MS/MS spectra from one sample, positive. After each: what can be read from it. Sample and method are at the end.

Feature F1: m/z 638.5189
311.2942;100 C20H39O2+
638.5176;74 precursor
312.2981;22
593.4594;11 C32H65O9+ (loss of C2H7N)
Annotation: Likely CCCCCCCCCCCCCCCCCC(=O)OCCOCCOCCOCCOCCOCCOCCOCC or a close isomer (C34H68O9, [M+NH4]+). Class: Fatty Acyls. Estimated probability 0.74. Retention time: 385 s.
Chance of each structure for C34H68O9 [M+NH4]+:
74% CCCCCCCCCCCCCCCCCC(=O)OCCOCCOCCOCCOCCOCCOCCOCC
26% other

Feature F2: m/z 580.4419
311.2953;100 C20H39O2+
312.2977;18
319.1377;12 C14H23O8+
527.3951;6 C30H55O7+ (loss of 2 H2O + NH3)
103.0397;4 C4H7O3+
Annotation: Tentatively CCCCCCCCCCCCCCCCCC(=O)OCCOCCOCCOCCOCCOCC(=O)O or a related isomer (C30H58O9, [M+NH4]+). Estimated probability 0.66. Retention time: 388 s.
Chance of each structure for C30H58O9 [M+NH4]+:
66% CCCCCCCCCCCCCCCCCC(=O)OCCOCCOCCOCCOCCOCC(=O)O
34% other

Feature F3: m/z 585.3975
585.3974;100 precursor
319.1380;10
275.1095;4 C10H20NaO7+
527.3975;3 C30H55O7+ (loss of H3NaO2)
541.3768;3
119.0849;2 C9H11+
142.0781;2 C11H10+•
320.1406;2
583.3971;2
157.1046;2
109.1007;1 C8H13+
107.0858;1 C8H11+
145.1001;1
175.1472;1
147.0811;1 C10H11O+
257.1931;1
528.3981;1
161.1322;1 C12H17+
301.1194;1
128.0638;1
129.0711;1 C10H9+
247.1743;1
207.1161;1
171.1170;1 C13H15+
170.1048;1
143.0834;1
347.2968;1
569.4394;1
Annotation: Tentatively CCCCCCCCCCCCCCCCCC(=O)OCCOCCOCCOCCOCCOCC(=O)O or a related isomer (C30H58O9, [M+Na]+). This scan alone may not settle the call. Estimated probability 0.56. Retention time: 389 s.
Chance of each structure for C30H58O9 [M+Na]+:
56% CCCCCCCCCCCCCCCCCC(=O)OCCOCCOCCOCCOCCOCC(=O)O
44% other

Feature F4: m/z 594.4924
311.2947;100 C20H39O2+
594.4937;59 precursor
312.2982;22
549.4372;7 C30H61O8+ (loss of C2H7N)
Annotation: Tentatively CCCCCCCCCCCCCCCCCC(=O)OCCOCCOCCOCCOCCOCCOCC or a related isomer (C32H64O8, [M+NH4]+). Class: Fatty Acyls. Estimated probability 0.62. Retention time: 390 s.
Chance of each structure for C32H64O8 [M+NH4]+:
62% CCCCCCCCCCCCCCCCCC(=O)OCCOCCOCCOCCOCCOCCOCC
5% CCCCCCCCC=CCCCCCCCCOCCOCCOCCOCCOCCOCCOCCO
33% other

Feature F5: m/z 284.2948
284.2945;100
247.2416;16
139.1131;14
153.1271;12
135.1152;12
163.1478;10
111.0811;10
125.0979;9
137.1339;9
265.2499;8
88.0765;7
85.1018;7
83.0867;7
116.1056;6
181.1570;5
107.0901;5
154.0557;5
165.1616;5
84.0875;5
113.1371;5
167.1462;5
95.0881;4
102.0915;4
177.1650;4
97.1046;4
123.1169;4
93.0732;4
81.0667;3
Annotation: Tentative composition C18H38NO+. Retention time: 396 s.

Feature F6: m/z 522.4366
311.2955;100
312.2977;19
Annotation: Ion formula C28H60NO7+; adduct and structure open. Much of the strong signal is not assigned to this ion. Retention time: 399 s.

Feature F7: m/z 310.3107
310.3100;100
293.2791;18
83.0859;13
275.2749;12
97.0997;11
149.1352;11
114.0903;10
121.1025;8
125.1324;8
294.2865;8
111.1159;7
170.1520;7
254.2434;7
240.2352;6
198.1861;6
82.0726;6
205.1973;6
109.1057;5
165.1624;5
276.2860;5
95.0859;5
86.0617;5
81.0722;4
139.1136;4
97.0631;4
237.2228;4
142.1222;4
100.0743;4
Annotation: Ion formula C20H40NO+; adduct and structure open. Retention time: 400 s.

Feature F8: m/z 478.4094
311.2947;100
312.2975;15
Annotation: Ion formula C26H56NO6+; adduct and structure open. Much of the strong signal is not assigned to this ion. Retention time: 405 s.

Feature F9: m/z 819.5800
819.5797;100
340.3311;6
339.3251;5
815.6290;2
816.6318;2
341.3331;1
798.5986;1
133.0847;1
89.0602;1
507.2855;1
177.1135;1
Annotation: Tentative composition C42H84NaO13+. Another ion of the same compound would help confirm this. Retention time: 405 s.

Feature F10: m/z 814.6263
339.3265;100 C22H43O2+
814.6248;35 precursor
340.3310;23
797.6045;9 C42H85O13+ (loss of NH3)
89.0596;8 C4H9O2+
798.6063;7
133.0858;6 C6H13O3+
177.1145;4
Annotation: C42H88NO13+; most likely C42H84O13 as [M+NH4]+. No structure assigned. Estimated probability 0.83. Retention time: 406 s.
Chance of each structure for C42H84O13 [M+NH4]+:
19% CCCCCCCCCCCCCCCCCCCC(=O)OCCOCCOCCOCCOCCOCCOCCOCCOCCOCCOCCO (in silico)
81% other

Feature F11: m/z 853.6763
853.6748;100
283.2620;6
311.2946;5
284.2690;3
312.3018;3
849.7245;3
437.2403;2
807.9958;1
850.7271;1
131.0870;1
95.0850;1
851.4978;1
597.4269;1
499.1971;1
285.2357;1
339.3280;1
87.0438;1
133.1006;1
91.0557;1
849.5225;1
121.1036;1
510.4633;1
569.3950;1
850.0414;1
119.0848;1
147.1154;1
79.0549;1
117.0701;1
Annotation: Low-mass fragments fit 131.0870 C10H11+, 117.0701 C9H9+, 87.0438 C4H7O2+, 79.0549 C6H7+. Retention time: 407 s.

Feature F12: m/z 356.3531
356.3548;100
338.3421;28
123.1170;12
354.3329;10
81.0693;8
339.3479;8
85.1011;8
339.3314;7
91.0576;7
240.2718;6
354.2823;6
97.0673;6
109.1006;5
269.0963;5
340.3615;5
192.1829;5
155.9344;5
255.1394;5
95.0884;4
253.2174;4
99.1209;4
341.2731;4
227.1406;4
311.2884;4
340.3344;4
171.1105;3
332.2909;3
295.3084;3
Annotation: Ion formula C22H46NO2+; adduct and structure open. Retention time: 411 s.

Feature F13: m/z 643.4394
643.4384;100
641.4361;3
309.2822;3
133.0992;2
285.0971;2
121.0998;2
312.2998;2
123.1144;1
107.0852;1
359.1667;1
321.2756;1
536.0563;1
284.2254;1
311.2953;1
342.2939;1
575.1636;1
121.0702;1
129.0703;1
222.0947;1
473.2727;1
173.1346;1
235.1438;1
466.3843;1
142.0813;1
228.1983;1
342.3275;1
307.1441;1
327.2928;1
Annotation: Low-mass fragments fit 129.0703 C10H9+. Retention time: 411 s.

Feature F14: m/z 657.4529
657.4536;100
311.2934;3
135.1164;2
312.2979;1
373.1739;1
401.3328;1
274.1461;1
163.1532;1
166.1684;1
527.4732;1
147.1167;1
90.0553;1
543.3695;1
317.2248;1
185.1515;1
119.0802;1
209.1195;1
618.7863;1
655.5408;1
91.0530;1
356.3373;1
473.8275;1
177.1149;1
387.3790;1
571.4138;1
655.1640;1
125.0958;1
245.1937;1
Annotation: Low-mass fragments fit 147.1167 C11H15+, 90.0553 C3H8NO2+. Retention time: 413 s.

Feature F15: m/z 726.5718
339.3262;100 C22H43O2+
340.3285;22
726.5709;18 precursor
709.5446;12 C38H77O11+ (loss of NH3)
89.0608;8
133.0866;7
723.5004;6
710.5438;5 C37H76NO11+ (loss of CH4)
Annotation: C38H80NO11+; most likely C38H76O11 as [M+NH4]+. No structure assigned. Estimated probability 0.77. Retention time: 414 s.
Chance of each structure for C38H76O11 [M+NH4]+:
23% CCCCCCCCC=CCCCCCCCCOCCOCCOCCOCCOCCOCCOCCOCCOCCOCCO
11% CCCCCCCCCCCCCCCCCCCC(=O)OCCOCCOCCOCCOCCOCCOCCOCCOCCO (in silico)
66% other

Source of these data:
Source: Homo sapiens
Instrument: maXis
Study design: Fecal samples from American Gut participants were profiled by untargeted LC-MS/MS to demonstrate feature-based molecular networking. Participants are grouped by how many types of plants they eat per week, and other lifestyle factors are recorded.
Preparation in this study: Fecal extracts analysed by untargeted LC-MS/MS on a Bruker maXis qTOF mass spectrometer.
Method: maXis qTOF LC-MS/MS
Material: feces
Plant types per week: fewer than 5
Data set: Feature-Based Molecular Networking Workshop - American Gut subset with metadata for plant consumption
